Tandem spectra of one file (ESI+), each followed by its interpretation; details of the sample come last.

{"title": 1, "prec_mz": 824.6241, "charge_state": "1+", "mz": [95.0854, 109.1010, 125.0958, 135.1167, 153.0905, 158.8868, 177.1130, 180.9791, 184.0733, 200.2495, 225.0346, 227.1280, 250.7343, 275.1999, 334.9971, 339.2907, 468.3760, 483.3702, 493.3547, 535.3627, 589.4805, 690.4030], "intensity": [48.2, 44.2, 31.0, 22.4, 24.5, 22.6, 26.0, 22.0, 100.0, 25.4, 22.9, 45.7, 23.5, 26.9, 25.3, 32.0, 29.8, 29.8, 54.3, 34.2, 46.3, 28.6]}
By mass alone: 135.1167 C10H15+, 109.1010 C8H13+, 95.0854 C7H11+. RT 240 s. Energy setting: 35.

{"title": 2, "prec_mz": 670.5614, "mz": [81.0698, 83.0853, 87.0439, 89.0595, 95.0855, 109.1011, 121.1011, 123.1167, 133.0858, 227.1279, 228.1314, 277.2166, 313.2739, 337.2738, 339.2896, 351.2533, 353.2690, 355.2852, 589.4832, 599.5018, 607.4911, 617.5125], "intensity": [22.1, 10.2, 9.5, 31.7, 21.0, 21.2, 17.7, 13.0, 15.3, 25.4, 12.1, 11.0, 26.4, 16.8, 55.6, 11.5, 17.8, 13.0, 41.1, 11.2, 17.0, 100.0], "annotation": ["C6H9+", "C6H11+", "C4H7O2+", "", "C7H11+", "C8H13+", "", "C9H15+", "", "C12H19O4+", "", "C18H29O2+", "C19H37O3+", "C21H37O3+", "C21H39O3+", "C21H35O4+", "C21H37O4+", "C21H39O4+", "C37H65O5+ (loss of C2H11NO2)", "C39H67O4+ (loss of H9NO3)", "C37H67O6+ (loss of C2H9NO)", "C39H69O5+ (loss of 2 H2O + NH3)"]}
Likely formula C39H72O7 ([M+NH4]+, ion C39H76NO7+). RT 241 s. Energy setting: 35.

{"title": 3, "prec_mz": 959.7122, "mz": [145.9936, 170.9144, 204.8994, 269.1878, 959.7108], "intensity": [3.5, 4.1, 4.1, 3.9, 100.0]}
Best ion formula, uncertain: C62H96NaO6+. Another ion of the same compound would help confirm this. RT 243 s. Energy setting: 35.

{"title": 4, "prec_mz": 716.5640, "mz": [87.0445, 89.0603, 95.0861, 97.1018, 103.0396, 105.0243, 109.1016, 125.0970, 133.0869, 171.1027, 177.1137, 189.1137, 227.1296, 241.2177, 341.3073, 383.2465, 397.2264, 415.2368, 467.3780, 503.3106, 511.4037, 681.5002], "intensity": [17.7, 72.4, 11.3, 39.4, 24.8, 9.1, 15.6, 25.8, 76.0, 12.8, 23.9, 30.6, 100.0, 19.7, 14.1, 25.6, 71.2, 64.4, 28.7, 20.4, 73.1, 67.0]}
By mass alone: 109.1016 C8H13+, 103.0396 C4H7O3+, 97.1018 C7H13+, 95.0861 C7H11+, 89.0603 C4H9O2+, 87.0445 C4H7O2+. Often a marker: 89.0603 (polyethylene glycol unit); isomers are possible. The spectrum may be mixed. RT 244 s. Energy setting: 35.

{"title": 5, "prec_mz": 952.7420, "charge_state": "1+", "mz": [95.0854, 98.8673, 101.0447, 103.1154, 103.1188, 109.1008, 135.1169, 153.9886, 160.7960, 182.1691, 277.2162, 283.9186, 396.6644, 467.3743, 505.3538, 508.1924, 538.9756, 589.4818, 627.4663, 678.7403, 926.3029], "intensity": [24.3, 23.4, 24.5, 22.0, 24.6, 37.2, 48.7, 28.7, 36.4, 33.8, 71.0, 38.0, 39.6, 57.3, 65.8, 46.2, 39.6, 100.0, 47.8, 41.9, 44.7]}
By mass alone: 135.1169 C10H15+, 109.1008 C8H13+, 95.0854 C7H11+. RT 247 s. Energy setting: 35.

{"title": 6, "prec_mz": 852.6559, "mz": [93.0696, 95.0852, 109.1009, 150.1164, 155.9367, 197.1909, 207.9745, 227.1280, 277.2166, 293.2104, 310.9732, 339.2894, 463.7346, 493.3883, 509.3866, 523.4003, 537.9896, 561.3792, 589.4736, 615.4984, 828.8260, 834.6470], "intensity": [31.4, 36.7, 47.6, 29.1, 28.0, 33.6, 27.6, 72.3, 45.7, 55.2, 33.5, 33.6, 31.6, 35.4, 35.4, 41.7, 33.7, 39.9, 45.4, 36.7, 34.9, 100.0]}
Neutral losses: H2O to 834.6470. By mass alone: 109.1009 C8H13+, 95.0852 C7H11+, 93.0696 C7H9+. RT 249 s. Energy setting: 35.

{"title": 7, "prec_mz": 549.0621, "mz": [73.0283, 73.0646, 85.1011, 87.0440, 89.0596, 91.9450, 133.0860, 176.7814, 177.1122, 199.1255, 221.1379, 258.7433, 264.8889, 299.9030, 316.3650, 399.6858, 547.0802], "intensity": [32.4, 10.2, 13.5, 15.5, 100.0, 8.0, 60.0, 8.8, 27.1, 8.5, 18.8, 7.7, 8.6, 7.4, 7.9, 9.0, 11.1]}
Ranked ion formulas (unconfirmed): C14H23N4O15P2+ (score 0.58, explains 71%). Top candidate: [M+H]+ of C14H22N4O15P2. Assuming C14H23N4O15P2+: fragments: 221.1379 C10H21O5+, 177.1122 C8H17O4+, 89.0596 C4H9O2+, 87.0440 C4H7O2+, 85.1011 C6H13+, 73.0646 C4H9O+, 73.0283 C3H5O2+. The spectrum may be mixed. RT 252 s. Energy setting: 35.

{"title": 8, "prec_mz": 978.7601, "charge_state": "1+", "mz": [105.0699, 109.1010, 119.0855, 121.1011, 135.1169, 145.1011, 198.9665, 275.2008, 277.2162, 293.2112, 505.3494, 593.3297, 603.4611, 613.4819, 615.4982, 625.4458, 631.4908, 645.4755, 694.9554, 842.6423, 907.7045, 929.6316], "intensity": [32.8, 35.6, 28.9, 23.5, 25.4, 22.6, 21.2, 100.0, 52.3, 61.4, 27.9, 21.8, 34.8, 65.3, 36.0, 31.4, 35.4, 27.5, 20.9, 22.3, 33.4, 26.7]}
By mass alone: 145.1011 C11H13+, 135.1169 C10H15+, 119.0855 C9H11+, 109.1010 C8H13+, 105.0699 C8H9+. RT 253 s. Energy setting: 35.

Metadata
Organism or sample type: Homo sapiens
MS platform: Obitrap ID-X Tribrid
Run details: decomposition stage: Fresh; clinical group: deceased body donor; method: reversed-phase C18, positive ESI, lipidomics; material: tibial bone; time: 2-10 days (fresh, pre-placement)
Dataset: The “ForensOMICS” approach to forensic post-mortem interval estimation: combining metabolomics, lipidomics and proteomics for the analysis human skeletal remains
